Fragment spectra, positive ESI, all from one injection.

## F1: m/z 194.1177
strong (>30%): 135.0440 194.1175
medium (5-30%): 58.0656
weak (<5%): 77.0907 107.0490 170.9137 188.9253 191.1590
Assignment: C11H16NO2+; most likely C11H16NO2 as [M]+. No structure assigned. tR 0.0 min.
Peak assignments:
- 58.0656 C3H8N+
- 135.0440 C8H7O2+ loss of C3H9N
- 194.1175 C11H16NO2+ (precursor)
Possible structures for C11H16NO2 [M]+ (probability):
- (4-carboxyphenyl)methyl-trimethylazanium, C[N+](C)(C)Cc1ccc(C(=O)O)cc1, p=0.52
- (3-carboxyphenyl)methyl-trimethylazanium, C[N+](C)(C)Cc1cccc(C(=O)O)c1, p=0.06
- not listed, p=0.42

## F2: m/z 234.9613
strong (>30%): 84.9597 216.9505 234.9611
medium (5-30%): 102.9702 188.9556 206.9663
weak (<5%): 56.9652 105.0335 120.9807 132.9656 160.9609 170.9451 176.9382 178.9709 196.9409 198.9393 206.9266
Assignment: Reads as inorganic or metal-containing ion. tR 0.2 min.

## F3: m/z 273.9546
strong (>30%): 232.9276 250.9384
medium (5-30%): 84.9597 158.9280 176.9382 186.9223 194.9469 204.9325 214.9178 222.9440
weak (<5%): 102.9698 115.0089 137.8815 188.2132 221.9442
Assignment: Reads as inorganic or metal-containing ion. tR 0.2 min.

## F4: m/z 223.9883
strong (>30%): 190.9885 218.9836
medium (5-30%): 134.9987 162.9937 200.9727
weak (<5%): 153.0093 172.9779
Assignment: Reads as metal adduct ion. tR 0.2 min.

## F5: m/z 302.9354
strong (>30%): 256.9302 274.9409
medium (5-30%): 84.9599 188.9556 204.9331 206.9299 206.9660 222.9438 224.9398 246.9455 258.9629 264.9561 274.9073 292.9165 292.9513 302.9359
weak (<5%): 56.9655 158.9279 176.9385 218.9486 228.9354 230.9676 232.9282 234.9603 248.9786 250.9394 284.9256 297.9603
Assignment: Reads as inorganic or metal-containing ion. tR 0.2 min.

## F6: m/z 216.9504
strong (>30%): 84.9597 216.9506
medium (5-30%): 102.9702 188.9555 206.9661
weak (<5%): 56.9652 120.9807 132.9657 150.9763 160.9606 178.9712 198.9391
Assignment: Reads as inorganic or metal-containing ion. tR 0.2 min.

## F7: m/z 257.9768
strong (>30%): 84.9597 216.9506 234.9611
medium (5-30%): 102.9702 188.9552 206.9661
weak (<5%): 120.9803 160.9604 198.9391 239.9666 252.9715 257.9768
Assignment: Reads as inorganic or metal-containing ion. tR 0.2 min.

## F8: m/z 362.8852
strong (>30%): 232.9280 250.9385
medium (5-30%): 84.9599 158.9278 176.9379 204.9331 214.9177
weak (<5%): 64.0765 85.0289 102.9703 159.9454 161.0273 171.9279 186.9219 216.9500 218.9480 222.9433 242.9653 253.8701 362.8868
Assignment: Reads as inorganic or metal-containing ion. tR 0.2 min.

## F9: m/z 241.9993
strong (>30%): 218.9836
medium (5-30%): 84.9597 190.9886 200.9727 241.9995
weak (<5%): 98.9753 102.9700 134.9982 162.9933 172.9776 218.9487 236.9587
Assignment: Reads as inorganic or metal-containing ion. tR 0.3 min.

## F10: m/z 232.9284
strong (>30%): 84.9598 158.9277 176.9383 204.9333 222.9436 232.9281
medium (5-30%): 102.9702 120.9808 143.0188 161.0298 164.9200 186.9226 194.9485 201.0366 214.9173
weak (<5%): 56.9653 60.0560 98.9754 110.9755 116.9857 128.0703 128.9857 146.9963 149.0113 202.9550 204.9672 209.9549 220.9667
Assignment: Reads as inorganic or metal-containing ion. tR 0.3 min.

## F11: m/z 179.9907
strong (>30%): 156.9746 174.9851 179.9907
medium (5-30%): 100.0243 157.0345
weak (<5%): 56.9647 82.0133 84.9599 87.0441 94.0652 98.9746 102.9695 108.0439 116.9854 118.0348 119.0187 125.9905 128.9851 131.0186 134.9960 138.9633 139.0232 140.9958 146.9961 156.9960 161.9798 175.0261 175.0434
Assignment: Reads as inorganic or metal-containing ion. This scan alone may not settle the call. tR 0.3 min.

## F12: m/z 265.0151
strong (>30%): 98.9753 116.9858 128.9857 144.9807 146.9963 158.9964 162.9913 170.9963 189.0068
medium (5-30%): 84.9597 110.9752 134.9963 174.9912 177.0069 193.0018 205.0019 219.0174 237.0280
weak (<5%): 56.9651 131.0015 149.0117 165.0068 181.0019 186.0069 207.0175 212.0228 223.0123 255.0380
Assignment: Reads as calcium adduct ion (CaC12H10O3Na+). tR 0.3 min.

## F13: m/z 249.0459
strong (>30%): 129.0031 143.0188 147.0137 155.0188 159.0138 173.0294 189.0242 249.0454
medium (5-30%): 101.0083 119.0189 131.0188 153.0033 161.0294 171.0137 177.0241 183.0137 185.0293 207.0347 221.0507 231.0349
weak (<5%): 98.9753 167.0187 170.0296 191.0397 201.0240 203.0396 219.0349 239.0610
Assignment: Losses from the precursor: CO to 221.0507, C2H4O2 to 189.0242. tR 0.3 min.

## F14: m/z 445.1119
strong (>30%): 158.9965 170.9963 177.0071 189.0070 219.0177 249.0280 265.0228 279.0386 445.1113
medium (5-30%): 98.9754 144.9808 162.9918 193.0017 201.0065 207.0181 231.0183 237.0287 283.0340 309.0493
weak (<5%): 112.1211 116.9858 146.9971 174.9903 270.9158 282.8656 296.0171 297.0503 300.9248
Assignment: Reads as metal adduct ion. tR 0.3 min.

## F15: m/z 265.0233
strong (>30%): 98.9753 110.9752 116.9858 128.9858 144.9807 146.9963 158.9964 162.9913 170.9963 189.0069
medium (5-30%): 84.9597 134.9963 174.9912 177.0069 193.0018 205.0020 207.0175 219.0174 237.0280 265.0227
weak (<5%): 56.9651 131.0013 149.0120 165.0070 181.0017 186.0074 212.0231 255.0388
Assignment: Reads as calcium adduct ion (CaC7H13O8+). tR 0.3 min.

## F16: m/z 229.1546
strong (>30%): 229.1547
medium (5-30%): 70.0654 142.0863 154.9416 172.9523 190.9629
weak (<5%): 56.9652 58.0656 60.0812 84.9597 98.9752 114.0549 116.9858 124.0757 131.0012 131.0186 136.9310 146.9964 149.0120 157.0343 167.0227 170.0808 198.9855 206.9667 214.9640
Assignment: Tentative composition C11H21N2O3+. tR 0.3 min.

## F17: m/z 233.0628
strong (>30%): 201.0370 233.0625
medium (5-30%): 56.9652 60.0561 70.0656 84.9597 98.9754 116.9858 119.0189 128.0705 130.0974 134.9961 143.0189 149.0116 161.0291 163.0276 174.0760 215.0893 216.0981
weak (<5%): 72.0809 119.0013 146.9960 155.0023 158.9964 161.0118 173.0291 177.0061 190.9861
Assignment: Losses from the precursor: CH4O to 201.0370. Low-mass fragments fit 128.0705 C6H10NO2+. tR 0.3 min.

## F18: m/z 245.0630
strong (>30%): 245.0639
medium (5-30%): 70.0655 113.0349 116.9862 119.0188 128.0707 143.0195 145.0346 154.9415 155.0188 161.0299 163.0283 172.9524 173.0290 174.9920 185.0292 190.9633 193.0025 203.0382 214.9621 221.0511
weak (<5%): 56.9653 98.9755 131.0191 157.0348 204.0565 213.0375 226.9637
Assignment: Losses from the precursor: CH4O to 213.0375. Low-mass fragments fit 113.0349 C4H5N2O2+, 70.0655 C4H8N+. tR 0.3 min.

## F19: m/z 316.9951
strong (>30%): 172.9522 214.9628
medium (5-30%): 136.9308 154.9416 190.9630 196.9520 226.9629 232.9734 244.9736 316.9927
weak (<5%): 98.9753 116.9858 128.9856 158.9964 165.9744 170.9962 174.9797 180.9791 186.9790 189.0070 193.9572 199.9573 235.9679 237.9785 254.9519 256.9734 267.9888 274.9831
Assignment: Reads as inorganic or metal-containing ion. tR 0.3 min.

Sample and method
Species: Homo sapiens
Acquired on: Q Exactive
Time: day 13
Method: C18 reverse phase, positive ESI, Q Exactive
Material: nasal cavity swab
Extract: ethanol-water (1:1)
Treatment: bacteriophage therapy with antibiotics
Clinical group: Staphylococcus aureus device infection
Title: Bacteriophage
